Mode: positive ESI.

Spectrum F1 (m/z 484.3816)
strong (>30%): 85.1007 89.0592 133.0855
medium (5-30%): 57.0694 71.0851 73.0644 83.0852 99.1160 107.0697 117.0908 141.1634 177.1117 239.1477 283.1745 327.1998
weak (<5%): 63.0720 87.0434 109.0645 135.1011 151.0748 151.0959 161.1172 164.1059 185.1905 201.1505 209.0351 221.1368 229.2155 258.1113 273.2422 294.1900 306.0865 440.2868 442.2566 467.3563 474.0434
[M+NH4]+ of C24H50O8; a weak lead is CCCCCCCCCCOCCOCCOCCOCCOCCOCCOCCO or something close to it. Estimated probability 0.66. Retention time: 1062 s.
Ranked candidates for C24H50O8 [M+NH4]+: 66% CCCCCCCCCCOCCOCCOCCOCCOCCOCCOCCO | 34% not listed
Peaks: 57.0694 = C4H9+ | 71.0851 = C5H11+ | 73.0644 = C4H9O+ | 83.0852 = C6H11+ | 85.1007 = C6H13+ | 89.0592 = C4H9O2+ | 99.1160 = C7H15+ | 107.0697 = C4H11O3+ | 117.0908 = C6H13O2+ | 133.0855 = C6H13O3+ | 141.1634 = C10H21+ | 164.1059 = C10H14NO+ | 177.1117 = C8H17O4+ | 239.1477 = C10H23O6+ | 283.1745 = C12H27O7+ | 327.1998 = C14H31O8+

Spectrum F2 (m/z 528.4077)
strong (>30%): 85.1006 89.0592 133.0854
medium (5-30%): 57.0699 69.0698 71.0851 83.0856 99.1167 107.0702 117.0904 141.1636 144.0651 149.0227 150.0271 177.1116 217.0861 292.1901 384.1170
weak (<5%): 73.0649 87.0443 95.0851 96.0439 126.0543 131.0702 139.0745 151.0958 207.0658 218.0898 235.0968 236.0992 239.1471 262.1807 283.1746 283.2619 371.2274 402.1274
[M+NH4]+ of C26H54O9; a weak lead is CCCCCCCCCCOCCOCCOCCOCCOCCOCCOCCOCCO or something close to it. Estimated probability 0.68. Retention time: 1062 s.
Ranked candidates for C26H54O9 [M+NH4]+: 68% CCCCCCCCCCOCCOCCOCCOCCOCCOCCOCCOCCO | 32% not listed
Peaks: 57.0699 = C4H9+ | 69.0698 = C5H9+ | 71.0851 = C5H11+ | 73.0649 = C4H9O+ | 83.0856 = C6H11+ | 85.1006 = C6H13+ | 87.0443 = C4H7O2+ | 89.0592 = C4H9O2+ | 99.1167 = C7H15+ | 107.0702 = C4H11O3+ | 117.0904 = C6H13O2+ | 131.0702 = C6H11O3+ | 133.0854 = C6H13O3+ | 141.1636 = C10H21+ | 149.0227 = C8H5O3+ | 177.1116 = C8H17O4+

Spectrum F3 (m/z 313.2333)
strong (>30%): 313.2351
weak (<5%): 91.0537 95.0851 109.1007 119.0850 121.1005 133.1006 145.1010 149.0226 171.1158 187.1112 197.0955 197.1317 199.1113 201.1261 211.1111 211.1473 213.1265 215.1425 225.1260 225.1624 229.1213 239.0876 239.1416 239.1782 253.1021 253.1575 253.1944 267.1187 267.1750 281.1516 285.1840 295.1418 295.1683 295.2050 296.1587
The ion is C16H34NaO4+. This ion alone may not settle the call. Retention time: 1081 s.

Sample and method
Source given for the study: environmental samples
Acquired on: LTQ Orbitrap Elite
Extract: solid phase extraction, PPL 200 mg
Material: bulk seawater dissolved organic matter
Study: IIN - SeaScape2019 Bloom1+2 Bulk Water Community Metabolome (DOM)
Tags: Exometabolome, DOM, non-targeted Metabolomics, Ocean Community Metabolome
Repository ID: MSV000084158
